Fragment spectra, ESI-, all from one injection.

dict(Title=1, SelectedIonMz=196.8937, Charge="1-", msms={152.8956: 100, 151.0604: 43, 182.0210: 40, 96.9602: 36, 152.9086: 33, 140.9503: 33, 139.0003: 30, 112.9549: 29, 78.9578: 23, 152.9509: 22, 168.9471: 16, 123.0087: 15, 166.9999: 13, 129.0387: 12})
Reads as inorganic or metal-containing ion. Estimated probability 0.80. The spectrum may be mixed. It comes off at 2.4 min. Collision energy 40.

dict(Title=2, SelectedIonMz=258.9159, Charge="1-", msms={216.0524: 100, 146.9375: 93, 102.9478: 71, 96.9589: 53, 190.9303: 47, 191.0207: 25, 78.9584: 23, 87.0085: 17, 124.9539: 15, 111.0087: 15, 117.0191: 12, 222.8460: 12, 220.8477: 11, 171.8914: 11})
Reads as inorganic or metal-containing ion. Estimated probability 0.65. It comes off at 2.5 min. Collision energy 40.

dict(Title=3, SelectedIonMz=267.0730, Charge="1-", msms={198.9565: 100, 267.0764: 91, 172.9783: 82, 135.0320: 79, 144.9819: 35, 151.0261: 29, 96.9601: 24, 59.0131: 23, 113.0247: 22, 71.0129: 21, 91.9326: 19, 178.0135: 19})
No confident match or formula. It comes off at 2.5 min. Collision energy 40.

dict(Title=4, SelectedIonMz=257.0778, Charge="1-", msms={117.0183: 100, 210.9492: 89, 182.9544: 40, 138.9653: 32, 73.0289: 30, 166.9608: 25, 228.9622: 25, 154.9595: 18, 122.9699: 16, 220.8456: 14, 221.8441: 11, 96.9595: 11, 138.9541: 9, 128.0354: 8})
Reads as inorganic or metal-containing ion. A better scan would help confirm this. Estimated probability 0.78. The spectrum may be mixed. It comes off at 2.5 min. Collision energy 40.

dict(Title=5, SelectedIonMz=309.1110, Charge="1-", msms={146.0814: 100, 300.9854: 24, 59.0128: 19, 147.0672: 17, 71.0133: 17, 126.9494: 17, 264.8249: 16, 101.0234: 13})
Unassigned. The spectrum may be mixed. It comes off at 2.4 min. Collision energy 40.

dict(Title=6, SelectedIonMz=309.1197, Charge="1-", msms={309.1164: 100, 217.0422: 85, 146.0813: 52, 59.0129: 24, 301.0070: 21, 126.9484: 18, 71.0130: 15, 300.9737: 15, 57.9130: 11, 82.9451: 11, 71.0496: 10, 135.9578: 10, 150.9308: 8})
Unassigned. The spectrum may be mixed. It comes off at 2.5 min. Collision energy 40.

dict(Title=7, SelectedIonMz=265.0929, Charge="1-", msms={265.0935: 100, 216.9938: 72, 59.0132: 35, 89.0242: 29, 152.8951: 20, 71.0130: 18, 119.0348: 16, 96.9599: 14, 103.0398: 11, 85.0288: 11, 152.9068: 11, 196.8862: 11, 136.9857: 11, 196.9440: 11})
Precursor loses C6H10O4 to 119.0348, C6H10O5 to 103.0398, C6H12O6 to 85.0288. It comes off at 2.5 min. Collision energy 40.

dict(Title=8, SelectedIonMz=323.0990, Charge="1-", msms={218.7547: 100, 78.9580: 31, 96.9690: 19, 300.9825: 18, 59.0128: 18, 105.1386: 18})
Tentative composition C12H19O10-. A better scan would help confirm this. Some main peaks are unassigned, so the spectrum may be mixed. The spectrum may be mixed. It comes off at 2.5 min. Collision energy 40.

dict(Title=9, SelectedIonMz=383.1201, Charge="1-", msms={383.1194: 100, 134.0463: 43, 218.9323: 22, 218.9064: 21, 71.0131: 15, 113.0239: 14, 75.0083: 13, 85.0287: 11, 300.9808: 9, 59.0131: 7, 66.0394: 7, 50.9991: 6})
Precursor loses C12H20O10 to 59.0131. It comes off at 2.5 min. Collision energy 40.

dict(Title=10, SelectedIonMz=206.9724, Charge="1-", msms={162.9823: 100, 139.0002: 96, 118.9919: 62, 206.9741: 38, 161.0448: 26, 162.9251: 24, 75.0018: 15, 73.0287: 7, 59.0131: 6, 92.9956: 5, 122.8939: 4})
Precursor loses CO2 to 162.9823. The spectrum may be mixed. It comes off at 2.4 min. Collision energy 40.

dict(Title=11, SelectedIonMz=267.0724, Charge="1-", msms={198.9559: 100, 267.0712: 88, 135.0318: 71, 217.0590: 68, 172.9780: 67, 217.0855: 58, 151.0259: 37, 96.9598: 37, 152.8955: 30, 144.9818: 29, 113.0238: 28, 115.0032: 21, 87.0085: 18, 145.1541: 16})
Tentative composition C10H11N4O5-. It comes off at 2.5 min. Collision energy 40.

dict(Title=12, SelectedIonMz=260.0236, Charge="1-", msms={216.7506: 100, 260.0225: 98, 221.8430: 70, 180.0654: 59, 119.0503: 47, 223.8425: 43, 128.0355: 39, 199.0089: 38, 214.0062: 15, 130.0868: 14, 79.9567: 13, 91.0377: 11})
Precursor loses SO3 to 180.0654. Tentative composition C9H10NO6S-. The spectrum may be mixed. It comes off at 2.5 min. Collision energy 40.

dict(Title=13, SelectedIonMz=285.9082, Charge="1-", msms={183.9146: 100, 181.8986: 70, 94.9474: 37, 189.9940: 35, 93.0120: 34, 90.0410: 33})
Tentative composition C7H3Cl3NO5-. Another ion of the same compound would help confirm this. Some main peaks are unassigned, so the spectrum may be mixed. It comes off at 2.5 min. Collision energy 40.

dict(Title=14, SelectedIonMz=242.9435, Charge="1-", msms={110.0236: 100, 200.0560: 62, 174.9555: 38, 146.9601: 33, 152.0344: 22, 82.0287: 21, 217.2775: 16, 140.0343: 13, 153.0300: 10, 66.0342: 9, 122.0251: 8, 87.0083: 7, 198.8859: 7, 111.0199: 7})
Not annotated. The spectrum may be mixed. It comes off at 2.5 min. Collision energy 40.

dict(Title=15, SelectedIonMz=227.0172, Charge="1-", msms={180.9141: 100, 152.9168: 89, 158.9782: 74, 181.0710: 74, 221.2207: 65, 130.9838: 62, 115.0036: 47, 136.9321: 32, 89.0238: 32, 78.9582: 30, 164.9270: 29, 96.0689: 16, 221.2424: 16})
Ion formula C7H8NaO7-; adduct and structure open. Another ion of the same compound would help confirm this. Some main peaks are unassigned, so the spectrum may be mixed. The spectrum may be mixed. It comes off at 2.4 min. Collision energy 40.

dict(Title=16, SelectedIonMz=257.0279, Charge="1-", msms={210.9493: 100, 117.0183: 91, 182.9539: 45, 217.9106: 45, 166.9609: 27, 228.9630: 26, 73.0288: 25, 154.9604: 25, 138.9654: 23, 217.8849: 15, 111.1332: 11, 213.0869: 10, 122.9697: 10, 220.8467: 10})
Reads as inorganic or metal-containing ion. Estimated probability 0.80. The spectrum may be mixed. It comes off at 2.4 min. Collision energy 40.

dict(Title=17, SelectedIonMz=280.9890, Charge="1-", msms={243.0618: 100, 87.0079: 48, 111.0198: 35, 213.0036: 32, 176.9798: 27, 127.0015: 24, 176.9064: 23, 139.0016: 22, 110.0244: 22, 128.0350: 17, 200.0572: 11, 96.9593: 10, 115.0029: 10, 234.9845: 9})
Unassigned. The spectrum may be mixed. It comes off at 2.4 min. Collision energy 40.

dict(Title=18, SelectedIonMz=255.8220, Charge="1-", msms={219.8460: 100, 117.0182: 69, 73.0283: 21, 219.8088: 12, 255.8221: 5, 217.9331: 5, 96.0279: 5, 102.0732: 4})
Reads as inorganic or metal-containing ion. A better scan would help confirm this. Estimated probability 0.78. It comes off at 2.5 min. Collision energy 40.

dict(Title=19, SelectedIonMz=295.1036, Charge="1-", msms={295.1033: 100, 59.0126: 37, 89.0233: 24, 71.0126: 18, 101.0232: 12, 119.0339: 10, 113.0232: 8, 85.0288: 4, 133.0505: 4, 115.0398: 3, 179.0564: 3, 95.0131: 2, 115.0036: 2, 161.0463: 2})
Precursor loses C6H10O5 to 133.0505. It comes off at 2.4 min. Collision energy 40.

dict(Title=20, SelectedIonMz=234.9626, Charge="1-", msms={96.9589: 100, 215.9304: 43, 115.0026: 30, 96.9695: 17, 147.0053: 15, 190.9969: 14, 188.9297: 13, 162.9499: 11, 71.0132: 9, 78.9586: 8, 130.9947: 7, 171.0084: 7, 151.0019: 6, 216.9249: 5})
No annotation. The spectrum may be mixed. It comes off at 2.4 min. Collision energy 40.

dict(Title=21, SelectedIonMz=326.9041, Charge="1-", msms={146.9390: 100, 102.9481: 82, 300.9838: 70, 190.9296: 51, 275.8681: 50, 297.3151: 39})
Reads as inorganic or metal-containing ion. Estimated probability 0.80. It comes off at 2.5 min. Collision energy 40.

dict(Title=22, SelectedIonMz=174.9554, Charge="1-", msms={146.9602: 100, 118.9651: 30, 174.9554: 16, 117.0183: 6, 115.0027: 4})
Reads as inorganic or metal-containing ion. Estimated probability 0.80. It comes off at 2.5 min. Collision energy 40.

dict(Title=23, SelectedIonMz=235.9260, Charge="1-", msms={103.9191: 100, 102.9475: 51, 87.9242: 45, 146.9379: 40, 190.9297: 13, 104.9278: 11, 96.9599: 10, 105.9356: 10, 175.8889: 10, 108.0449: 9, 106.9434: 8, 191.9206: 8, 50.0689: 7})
Reads as inorganic or metal-containing ion. Estimated probability 0.80. It comes off at 2.5 min. Collision energy 40.

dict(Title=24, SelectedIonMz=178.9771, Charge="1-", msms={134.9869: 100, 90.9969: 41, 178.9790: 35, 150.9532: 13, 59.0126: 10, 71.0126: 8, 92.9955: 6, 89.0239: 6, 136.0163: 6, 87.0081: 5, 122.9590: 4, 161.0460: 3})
Precursor loses CO2 to 134.9869. It comes off at 2.4 min. Collision energy 40.

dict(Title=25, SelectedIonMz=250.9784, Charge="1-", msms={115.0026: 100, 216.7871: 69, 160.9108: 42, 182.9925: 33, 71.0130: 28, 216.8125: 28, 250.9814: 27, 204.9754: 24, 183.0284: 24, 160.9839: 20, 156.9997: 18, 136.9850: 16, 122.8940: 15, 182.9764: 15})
No confident match or formula. The spectrum may be mixed. It comes off at 2.5 min. Collision energy 40.

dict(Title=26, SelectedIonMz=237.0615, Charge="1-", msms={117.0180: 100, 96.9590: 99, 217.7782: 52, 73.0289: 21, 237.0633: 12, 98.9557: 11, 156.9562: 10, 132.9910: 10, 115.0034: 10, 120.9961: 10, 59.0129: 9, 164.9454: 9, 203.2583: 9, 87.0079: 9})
Tentative composition C8H13O8-. A better scan would help confirm this. The spectrum may be mixed. It comes off at 2.5 min. Collision energy 40.

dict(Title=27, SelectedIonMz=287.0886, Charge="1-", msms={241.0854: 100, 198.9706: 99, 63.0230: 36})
Tentative composition C11H15N2O7-. It comes off at 2.4 min. Collision energy 40.

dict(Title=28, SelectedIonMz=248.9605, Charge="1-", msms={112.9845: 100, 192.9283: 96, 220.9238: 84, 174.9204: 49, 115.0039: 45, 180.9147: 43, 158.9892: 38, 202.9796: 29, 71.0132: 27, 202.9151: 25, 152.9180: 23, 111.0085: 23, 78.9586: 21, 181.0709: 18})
Reads as inorganic or metal-containing ion. Estimated probability 0.80. The spectrum may be mixed. It comes off at 2.5 min. Collision energy 40.

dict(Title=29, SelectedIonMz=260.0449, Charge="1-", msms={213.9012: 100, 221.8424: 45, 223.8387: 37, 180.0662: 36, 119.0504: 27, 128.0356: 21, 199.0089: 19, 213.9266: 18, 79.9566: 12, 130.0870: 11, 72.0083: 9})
No annotation. The spectrum may be mixed. It comes off at 2.5 min. Collision energy 40.

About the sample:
Species: Triticum aestivum
Acquired on: Thermo Q Exactive HF-X Orbitrap
Study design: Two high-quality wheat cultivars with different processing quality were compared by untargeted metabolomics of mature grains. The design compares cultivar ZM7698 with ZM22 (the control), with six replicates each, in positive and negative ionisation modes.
Method: negative polarity, C18
Extract: 80% methanol
Strain: Zhoumai 22
Material: grain
This injection: sample source: wheat grains
Dataset: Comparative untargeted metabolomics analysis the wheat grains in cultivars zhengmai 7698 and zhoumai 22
